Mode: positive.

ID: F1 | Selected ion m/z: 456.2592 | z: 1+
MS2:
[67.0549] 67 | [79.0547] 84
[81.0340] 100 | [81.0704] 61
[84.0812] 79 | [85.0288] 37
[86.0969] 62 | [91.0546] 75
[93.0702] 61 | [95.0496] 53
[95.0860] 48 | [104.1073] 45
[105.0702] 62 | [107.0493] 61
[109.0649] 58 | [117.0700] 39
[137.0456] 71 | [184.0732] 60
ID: Candidate ion formulas, none certain: C23H38NO8+ (score 0.60, explains 100%). If C23H38NO8+: peaks explained: 137.0456 C4H9O5+, 117.0700 C9H9+, 109.0649 C7H9O+, 107.0493 C7H7O+, 105.0702 C8H9+, 95.0860 C7H11+, 95.0496 C6H7O+, 93.0702 C7H9+, 91.0546 C7H7+, 85.0288 C4H5O2+, 81.0704 C6H9+, 81.0340 C5H5O+, 79.0547 C6H7+, 67.0549 C5H7+. tR 2.4 min.

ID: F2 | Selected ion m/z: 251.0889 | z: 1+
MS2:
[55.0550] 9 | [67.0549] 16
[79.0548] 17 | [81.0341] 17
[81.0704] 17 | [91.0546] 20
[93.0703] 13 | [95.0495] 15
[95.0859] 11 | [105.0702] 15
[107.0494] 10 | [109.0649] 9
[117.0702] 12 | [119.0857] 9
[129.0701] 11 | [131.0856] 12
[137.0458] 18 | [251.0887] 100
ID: Likely formula C11H16O5 ([M+Na]+, ion C11H16NaO5+). This ion alone may not settle the call. (p = 0.85). tR 2.4 min.
Peak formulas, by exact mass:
  251.0887 C11H16NaO5+ precursor
  137.0458 C4H9O5+
  131.0856 C10H11+
  129.0701 C10H9+
  119.0857 C9H11+
  117.0702 C9H9+
  109.0649 C7H9O+
  107.0494 C7H7O+
  105.0702 C8H9+
  95.0859 C7H11+
  95.0495 C6H7O+
  93.0703 C7H9+
  91.0546 C7H7+
  81.0704 C6H9+
  81.0341 C5H5O+
  79.0548 C6H7+
  67.0549 C5H7+
  55.0550 C4H7+

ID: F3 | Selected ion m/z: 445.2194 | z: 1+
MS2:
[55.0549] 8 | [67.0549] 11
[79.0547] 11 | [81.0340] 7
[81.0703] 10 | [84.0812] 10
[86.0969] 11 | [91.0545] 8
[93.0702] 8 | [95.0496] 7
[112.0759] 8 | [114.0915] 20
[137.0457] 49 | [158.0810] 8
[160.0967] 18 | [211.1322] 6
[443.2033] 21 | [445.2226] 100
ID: Small ions: 95.0496 C6H7O+, 93.0702 C7H9+, 91.0545 C7H7+, 86.0969 C5H12N+, 84.0812 C5H10N+, 81.0703 C6H9+, 81.0340 C5H5O+, 79.0547 C6H7+, 67.0549 C5H7+, 55.0549 C4H7+. tR 2.5 min.

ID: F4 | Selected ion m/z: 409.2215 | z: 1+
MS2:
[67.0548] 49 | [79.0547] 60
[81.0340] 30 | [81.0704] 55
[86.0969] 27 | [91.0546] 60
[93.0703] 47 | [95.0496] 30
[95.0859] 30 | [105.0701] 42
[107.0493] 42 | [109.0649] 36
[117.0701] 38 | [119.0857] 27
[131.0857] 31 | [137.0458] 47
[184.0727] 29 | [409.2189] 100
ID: Small ions: 131.0857 C10H11+, 119.0857 C9H11+, 117.0701 C9H9+, 105.0701 C8H9+, 95.0859 C7H11+, 95.0496 C6H7O+, 93.0703 C7H9+, 91.0546 C7H7+, 86.0969 C5H12N+, 81.0704 C6H9+, 81.0340 C5H5O+, 79.0547 C6H7+, 67.0548 C5H7+. tR 2.4 min.

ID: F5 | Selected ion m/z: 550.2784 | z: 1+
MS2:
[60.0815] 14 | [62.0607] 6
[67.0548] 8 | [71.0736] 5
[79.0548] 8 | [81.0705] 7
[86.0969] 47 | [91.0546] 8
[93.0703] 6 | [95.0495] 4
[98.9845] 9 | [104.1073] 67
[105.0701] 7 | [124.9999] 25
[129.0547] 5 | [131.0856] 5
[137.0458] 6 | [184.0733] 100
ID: Candidate ion formulas, none certain: C25H45NO10P+ (score 0.78, explains 97%). Top candidate: [M+H]+ of C25H44NO10P. If C25H45NO10P+: assigned ions: 184.0733 C5H15NO4P+, 137.0458 C4H9O5+, 131.0856 C10H11+, 129.0547 C6H9O3+, 124.9999 C2H6O4P+, 105.0701 C8H9+, 104.1073 C5H14NO+, 98.9845 H4O4P+, 95.0495 C6H7O+, 93.0703 C7H9+, 91.0546 C7H7+, 86.0969 C5H12N+, 81.0705 C6H9+, 79.0548 C6H7+, 67.0548 C5H7+, 62.0607 C2H8NO+, 60.0815 C3H10N+. tR 2.5 min.

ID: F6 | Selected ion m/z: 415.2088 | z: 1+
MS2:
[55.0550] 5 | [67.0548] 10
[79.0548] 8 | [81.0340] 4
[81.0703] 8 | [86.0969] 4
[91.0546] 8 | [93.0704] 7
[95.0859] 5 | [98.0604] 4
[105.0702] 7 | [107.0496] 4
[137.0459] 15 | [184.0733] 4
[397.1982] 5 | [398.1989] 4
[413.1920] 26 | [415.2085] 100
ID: Small ions: 107.0496 C7H7O+, 105.0702 C8H9+, 95.0859 C7H11+, 93.0704 C7H9+, 91.0546 C7H7+, 86.0969 C5H12N+, 81.0703 C6H9+, 81.0340 C5H5O+, 79.0548 C6H7+, 67.0548 C5H7+, 55.0550 C4H7+. tR 2.5 min.

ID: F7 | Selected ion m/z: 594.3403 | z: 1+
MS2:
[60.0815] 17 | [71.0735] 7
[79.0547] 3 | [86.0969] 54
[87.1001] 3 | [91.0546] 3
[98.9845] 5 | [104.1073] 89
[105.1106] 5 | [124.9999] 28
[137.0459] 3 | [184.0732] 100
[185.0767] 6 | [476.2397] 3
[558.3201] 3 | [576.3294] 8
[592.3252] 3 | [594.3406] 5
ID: Candidate ion formulas, none certain: C28H53NO10P+ (score 0.75, explains 88%); C33H49NNaO7+ (score 0.11, explains 90%). Top candidate: [M+H]+ of C28H52NO10P. If C28H53NO10P+: main product ions: 576.3294 C28H51NO9P+, 184.0732 C5H15NO4P+, 124.9999 C2H6O4P+, 104.1073 C5H14NO+, 98.9845 H4O4P+, 86.0969 C5H12N+, 60.0815 C3H10N+. tR 2.4 min.

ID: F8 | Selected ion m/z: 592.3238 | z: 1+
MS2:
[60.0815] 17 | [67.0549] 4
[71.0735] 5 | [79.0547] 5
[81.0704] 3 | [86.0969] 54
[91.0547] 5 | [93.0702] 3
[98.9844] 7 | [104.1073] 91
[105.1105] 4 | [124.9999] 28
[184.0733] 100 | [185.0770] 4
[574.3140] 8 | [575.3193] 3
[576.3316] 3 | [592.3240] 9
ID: [M+H]+ of C28H50NO10P; a weak lead is 2-(prostaglandin H2)-glycero-3-phosphocholine, CCCCCC(O)C=CC1C2CC(OO2)C1CC=CCCCC(=O)OC(CO)COP(=O)([O-])OCC[N+](C)(C)C or something close to it. Likely class: Fatty Acyls. (p = 0.52). tR 2.4 min.
Peak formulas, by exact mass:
  592.3240 C28H51NO10P+ precursor
  574.3140 C28H49NO9P+ loss of H2O
  184.0733 C5H15NO4P+
  124.9999 C2H6O4P+
  104.1073 C5H14NO+
  98.9844 H4O4P+
  91.0547 C7H7+
  86.0969 C5H12N+
  79.0547 C6H7+
  60.0815 C3H10N+
Chance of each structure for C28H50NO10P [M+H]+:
  0.17 2-(prostaglandin H2)-glycero-3-phosphocholine, CCCCCC(O)C=CC1C2CC(OO2)C1CC=CCCCC(=O)OC(CO)COP(=O)([O-])OCC[N+](C)(C)C
  0.12 2-(prostaglandin E2)-glycero-3-phosphocholine, CCCCCC(O)C=CC1C(O)CC(=O)C1CC=CCCCC(=O)OC(CO)COP(=O)([O-])OCC[N+](C)(C)C
  0.71 none of these

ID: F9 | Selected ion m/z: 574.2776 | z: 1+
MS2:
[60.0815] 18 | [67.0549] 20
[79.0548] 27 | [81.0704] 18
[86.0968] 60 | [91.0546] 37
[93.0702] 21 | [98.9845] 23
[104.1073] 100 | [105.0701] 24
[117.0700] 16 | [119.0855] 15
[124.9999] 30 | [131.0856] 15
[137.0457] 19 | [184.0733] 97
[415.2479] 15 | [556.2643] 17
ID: Candidate ion formulas, none certain: C27H45NO10P+ (score 0.78, explains 96%); C32H41NNaO7+ (score 0.15, explains 96%). If C27H45NO10P+: main product ions: 184.0733 C5H15NO4P+, 137.0457 C4H9O5+, 131.0856 C10H11+, 124.9999 C2H6O4P+, 119.0855 C9H11+, 117.0700 C9H9+, 105.0701 C8H9+, 104.1073 C5H14NO+, 98.9845 H4O4P+, 93.0702 C7H9+, 91.0546 C7H7+, 86.0968 C5H12N+, 81.0704 C6H9+, 79.0548 C6H7+, 67.0549 C5H7+, 60.0815 C3H10N+. tR 2.4 min.

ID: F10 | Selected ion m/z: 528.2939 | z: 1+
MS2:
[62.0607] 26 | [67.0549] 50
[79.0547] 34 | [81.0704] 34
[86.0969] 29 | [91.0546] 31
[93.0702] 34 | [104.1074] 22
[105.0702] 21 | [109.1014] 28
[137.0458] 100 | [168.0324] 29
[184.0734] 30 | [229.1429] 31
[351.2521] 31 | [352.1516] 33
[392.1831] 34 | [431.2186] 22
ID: Small ions: 109.1014 C8H13+, 105.0702 C8H9+, 104.1074 C5H14NO+, 93.0702 C7H9+, 91.0546 C7H7+, 86.0969 C5H12N+, 81.0704 C6H9+, 79.0547 C6H7+, 67.0549 C5H7+, 62.0607 C2H8NO+. tR 2.4 min.

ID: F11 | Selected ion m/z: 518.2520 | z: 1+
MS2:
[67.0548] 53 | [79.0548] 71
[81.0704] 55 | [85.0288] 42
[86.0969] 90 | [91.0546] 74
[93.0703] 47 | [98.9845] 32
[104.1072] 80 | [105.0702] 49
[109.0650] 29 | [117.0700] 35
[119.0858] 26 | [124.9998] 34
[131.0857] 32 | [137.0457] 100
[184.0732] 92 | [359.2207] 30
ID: Small ions: 131.0857 C10H11+, 119.0858 C9H11+, 117.0700 C9H9+, 105.0702 C8H9+, 104.1072 C5H14NO+, 93.0703 C7H9+, 91.0546 C7H7+, 86.0969 C5H12N+, 85.0288 C4H5O2+, 81.0704 C6H9+, 79.0548 C6H7+, 67.0548 C5H7+. Candidate ion formulas, none certain: C24H41NO9P+ (score 0.14, explains 100%). tR 2.5 min.

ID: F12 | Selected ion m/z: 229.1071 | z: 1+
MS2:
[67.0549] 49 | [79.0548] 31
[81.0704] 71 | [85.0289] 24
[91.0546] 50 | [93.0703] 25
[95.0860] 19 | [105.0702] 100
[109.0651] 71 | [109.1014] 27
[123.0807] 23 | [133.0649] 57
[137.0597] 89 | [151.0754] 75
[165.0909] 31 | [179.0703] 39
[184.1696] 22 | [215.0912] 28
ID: Precursor loses CH2O2 + H2O to 165.0909, C6H10O5 to 67.0549. Small ions: 109.1014 C8H13+, 105.0702 C8H9+, 95.0860 C7H11+, 93.0703 C7H9+, 91.0546 C7H7+, 85.0289 C4H5O2+, 81.0704 C6H9+, 79.0548 C6H7+, 67.0549 C5H7+. tR 2.4 min.

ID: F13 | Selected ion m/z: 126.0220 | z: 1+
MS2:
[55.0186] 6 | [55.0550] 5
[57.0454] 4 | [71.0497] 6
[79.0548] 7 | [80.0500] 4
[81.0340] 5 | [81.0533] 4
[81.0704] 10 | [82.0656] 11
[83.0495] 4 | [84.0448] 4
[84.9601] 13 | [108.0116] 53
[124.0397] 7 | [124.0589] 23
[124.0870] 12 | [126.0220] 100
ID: Best structure, with high confidence: Taurine, NCCS(=O)(=O)O (C2H7NO3S, [M+H]+). tR 2.4 min.

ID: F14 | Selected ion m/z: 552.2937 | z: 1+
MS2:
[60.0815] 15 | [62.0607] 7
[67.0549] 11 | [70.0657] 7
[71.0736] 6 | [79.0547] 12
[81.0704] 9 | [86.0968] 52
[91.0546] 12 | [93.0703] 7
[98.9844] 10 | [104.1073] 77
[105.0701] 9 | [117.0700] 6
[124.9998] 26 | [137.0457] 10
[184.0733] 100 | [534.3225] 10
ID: Small ions: 117.0700 C9H9+, 105.0701 C8H9+, 104.1073 C5H14NO+, 93.0703 C7H9+, 91.0546 C7H7+, 86.0968 C5H12N+, 81.0704 C6H9+, 79.0547 C6H7+, 70.0657 C4H8N+, 67.0549 C5H7+, 62.0607 C2H8NO+, 60.0815 C3H10N+. Candidate ion formulas, none certain: C25H47NO10P+ (score 0.10, explains 96%). tR 2.4 min.

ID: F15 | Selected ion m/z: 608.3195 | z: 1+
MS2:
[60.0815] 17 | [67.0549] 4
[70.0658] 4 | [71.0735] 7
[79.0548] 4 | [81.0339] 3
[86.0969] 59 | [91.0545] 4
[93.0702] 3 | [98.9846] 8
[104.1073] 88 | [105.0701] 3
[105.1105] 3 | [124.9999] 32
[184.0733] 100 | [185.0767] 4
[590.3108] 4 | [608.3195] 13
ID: Candidate ion formulas, none certain: C28H51NO11P+ (score 0.77, explains 92%); C33H47NNaO8+ (score 0.22, explains 94%). Top candidate: [M+H]+ of C28H50NO11P. If C28H51NO11P+: fragment formulas: 590.3108 C28H49NO10P+, 184.0733 C5H15NO4P+, 124.9999 C2H6O4P+, 104.1073 C5H14NO+, 98.9846 H4O4P+, 91.0545 C7H7+, 86.0969 C5H12N+, 79.0548 C6H7+, 70.0658 C4H8N+, 67.0549 C5H7+, 60.0815 C3H10N+. tR 2.4 min.

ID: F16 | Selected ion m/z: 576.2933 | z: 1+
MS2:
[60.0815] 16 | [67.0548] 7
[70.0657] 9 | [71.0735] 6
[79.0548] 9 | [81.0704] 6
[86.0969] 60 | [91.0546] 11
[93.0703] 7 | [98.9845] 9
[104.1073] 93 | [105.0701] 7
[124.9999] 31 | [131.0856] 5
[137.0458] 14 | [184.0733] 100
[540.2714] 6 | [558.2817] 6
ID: Candidate ion formulas, none certain: C27H47NO10P+ (score 0.77, explains 97%); C32H43NNaO7+ (score 0.11, explains 97%). Top candidate: [M+H]+ of C27H46NO10P. If C27H47NO10P+: fragment formulas: 558.2817 C27H45NO9P+, 540.2714 C27H43NO8P+, 184.0733 C5H15NO4P+, 137.0458 C4H9O5+, 131.0856 C10H11+, 124.9999 C2H6O4P+, 105.0701 C8H9+, 104.1073 C5H14NO+, 98.9845 H4O4P+, 93.0703 C7H9+, 91.0546 C7H7+, 86.0969 C5H12N+, 81.0704 C6H9+, 79.0548 C6H7+, 70.0657 C4H8N+, 67.0548 C5H7+, 60.0815 C3H10N+. tR 2.4 min.

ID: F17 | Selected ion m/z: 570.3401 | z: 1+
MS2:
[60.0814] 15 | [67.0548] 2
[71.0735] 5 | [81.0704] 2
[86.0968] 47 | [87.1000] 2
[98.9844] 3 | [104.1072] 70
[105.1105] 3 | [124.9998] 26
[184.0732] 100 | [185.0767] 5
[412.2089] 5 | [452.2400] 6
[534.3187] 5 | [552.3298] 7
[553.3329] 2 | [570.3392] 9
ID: A weak lead: LPC 18:1;O3, C26H52NO10P, [M+H]+. A better scan would help confirm this. (p = 0.88). tR 2.4 min.
Peak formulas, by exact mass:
  570.3392 C26H53NO10P+ precursor
  552.3298 C26H51NO9P+ loss of H2O
  534.3187 C26H49NO8P+ loss of 2 H2O
  452.2400 C20H39NO8P+
  412.2089 C17H35NO8P+
  184.0732 C5H15NO4P+
  124.9998 C2H6O4P+
  104.1072 C5H14NO+
  86.0968 C5H12N+
  60.0814 C3H10N+

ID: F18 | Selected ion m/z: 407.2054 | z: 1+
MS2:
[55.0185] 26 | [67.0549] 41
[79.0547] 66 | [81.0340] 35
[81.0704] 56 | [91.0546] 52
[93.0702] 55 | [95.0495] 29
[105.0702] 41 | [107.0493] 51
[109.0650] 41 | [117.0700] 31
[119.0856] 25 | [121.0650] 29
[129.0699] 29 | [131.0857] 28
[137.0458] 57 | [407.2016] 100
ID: Small ions: 131.0857 C10H11+, 129.0699 C10H9+, 119.0856 C9H11+, 117.0700 C9H9+, 105.0702 C8H9+, 93.0702 C7H9+, 91.0546 C7H7+, 81.0704 C6H9+, 81.0340 C5H5O+, 79.0547 C6H7+, 67.0549 C5H7+, 55.0185 C3H3O+. tR 2.5 min.

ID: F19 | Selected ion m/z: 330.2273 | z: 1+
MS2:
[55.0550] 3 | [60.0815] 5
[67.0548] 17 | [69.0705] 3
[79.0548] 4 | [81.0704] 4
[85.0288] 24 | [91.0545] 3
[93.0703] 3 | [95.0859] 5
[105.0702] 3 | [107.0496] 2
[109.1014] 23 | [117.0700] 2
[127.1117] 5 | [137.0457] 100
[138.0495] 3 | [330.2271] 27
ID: Tentative composition C17H32NO5+. This spectrum alone may not be enough to confirm it. (p = 0.50). tR 2.4 min.
Peak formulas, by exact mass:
  330.2271 C17H32NO5+ precursor
  137.0457 C4H9O5+
  127.1117 C8H15O+
  109.1014 C8H13+
  95.0859 C7H11+
  85.0288 C4H5O2+
  81.0704 C6H9+
  67.0548 C5H7+

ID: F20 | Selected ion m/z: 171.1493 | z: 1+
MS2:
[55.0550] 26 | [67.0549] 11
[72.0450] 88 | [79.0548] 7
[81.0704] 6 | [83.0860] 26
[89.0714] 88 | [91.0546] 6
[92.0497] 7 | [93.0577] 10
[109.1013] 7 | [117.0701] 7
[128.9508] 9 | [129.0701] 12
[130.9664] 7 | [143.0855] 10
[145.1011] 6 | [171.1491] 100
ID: Likely formula C9H18N2O ([M+H]+, ion C9H19N2O+). A better scan would help confirm this. (p = 0.87). tR 2.4 min.
Peak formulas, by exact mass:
  171.1491 C9H19N2O+ precursor
  109.1013 C8H13+ loss of CH6N2O
  93.0577 C6H7N+•
  92.0497 C6H6N+ loss of C3H13NO
  91.0546 C7H7+ loss of C2H12N2O
  89.0714 C3H9N2O+ loss of C6H10
  83.0860 C6H11+ loss of C3H8N2O
  81.0704 C6H9+ loss of C3H10N2O
  79.0548 C6H7+ loss of C3H12N2O
  72.0450 C3H6NO+ loss of C6H13N
  67.0549 C5H7+
  55.0550 C4H7+

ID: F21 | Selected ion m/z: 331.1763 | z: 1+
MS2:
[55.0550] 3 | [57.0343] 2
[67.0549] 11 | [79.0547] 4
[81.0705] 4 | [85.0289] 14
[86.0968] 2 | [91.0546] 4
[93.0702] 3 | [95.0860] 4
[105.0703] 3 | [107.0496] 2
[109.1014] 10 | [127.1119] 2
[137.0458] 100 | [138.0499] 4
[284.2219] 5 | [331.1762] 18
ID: Small ions: 109.1014 C8H13+, 85.0289 C4H5O2+, 67.0549 C5H7+. Candidate ion formulas, none certain: C17H23N4O3+ (score 0.45, explains 91%); C16H27O7+ (score 0.17, explains 85%). tR 2.4 min.

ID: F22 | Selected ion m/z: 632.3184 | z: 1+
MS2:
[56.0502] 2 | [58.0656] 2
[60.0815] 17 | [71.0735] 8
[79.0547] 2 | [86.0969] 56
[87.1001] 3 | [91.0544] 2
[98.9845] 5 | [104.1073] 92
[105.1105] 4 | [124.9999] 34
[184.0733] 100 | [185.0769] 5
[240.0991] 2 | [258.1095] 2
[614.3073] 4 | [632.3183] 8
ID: Small ions: 104.1073 C5H14NO+, 86.0969 C5H12N+, 60.0815 C3H10N+. Candidate ion formulas, none certain: C30H51NO11P+ (score 0.47, explains 90%); C35H47NNaO8+ (score 0.10, explains 90%). tR 2.5 min.

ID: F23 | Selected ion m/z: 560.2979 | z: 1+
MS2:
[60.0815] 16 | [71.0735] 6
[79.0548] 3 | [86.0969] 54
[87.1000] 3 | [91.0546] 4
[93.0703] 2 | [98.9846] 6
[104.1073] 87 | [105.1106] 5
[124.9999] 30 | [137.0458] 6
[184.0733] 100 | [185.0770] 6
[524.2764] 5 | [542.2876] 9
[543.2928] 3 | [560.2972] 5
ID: Candidate ion formulas, none certain: C27H47NO9P+ (score 0.85, explains 88%). Top candidate: [M+H]+ of C27H46NO9P. If C27H47NO9P+: main product ions: 542.2876 C27H45NO8P+, 524.2764 C27H43NO7P+, 184.0733 C5H15NO4P+, 137.0458 C4H9O5+, 124.9999 C2H6O4P+, 104.1073 C5H14NO+, 98.9846 H4O4P+, 86.0969 C5H12N+, 60.0815 C3H10N+. tR 2.5 min.

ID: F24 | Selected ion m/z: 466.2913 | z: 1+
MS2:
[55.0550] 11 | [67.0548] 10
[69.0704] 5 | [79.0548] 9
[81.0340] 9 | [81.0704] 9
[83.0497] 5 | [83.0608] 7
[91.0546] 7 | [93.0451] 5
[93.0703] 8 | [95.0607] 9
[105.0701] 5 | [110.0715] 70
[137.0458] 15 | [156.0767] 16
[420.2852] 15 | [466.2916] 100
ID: Tentative composition C22H45NO7P+. This spectrum alone may not be enough to confirm it. tR 2.4 min.

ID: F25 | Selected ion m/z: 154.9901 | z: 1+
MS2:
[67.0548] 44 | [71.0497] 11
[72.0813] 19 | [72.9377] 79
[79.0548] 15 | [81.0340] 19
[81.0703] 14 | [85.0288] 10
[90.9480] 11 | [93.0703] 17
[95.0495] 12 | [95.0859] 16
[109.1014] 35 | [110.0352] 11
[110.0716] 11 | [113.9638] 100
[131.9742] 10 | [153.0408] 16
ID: Reads as iron adduct ion (FeC4H7N2O+). (p = 0.94). tR 2.5 min.

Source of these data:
Organism: Mus musculus
Acquired on: Q Exactive
Preparation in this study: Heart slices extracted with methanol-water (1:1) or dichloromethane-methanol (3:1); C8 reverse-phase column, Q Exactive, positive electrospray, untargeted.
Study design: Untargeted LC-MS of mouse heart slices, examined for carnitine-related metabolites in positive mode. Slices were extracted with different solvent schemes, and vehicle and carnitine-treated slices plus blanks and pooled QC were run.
This injection: method: C8 column, positive mode, Q Exactive; material: heart slices; extract: methanol-water (1:1); latitude and longitude as deposited: 35.19 N, 97.44 W
Title: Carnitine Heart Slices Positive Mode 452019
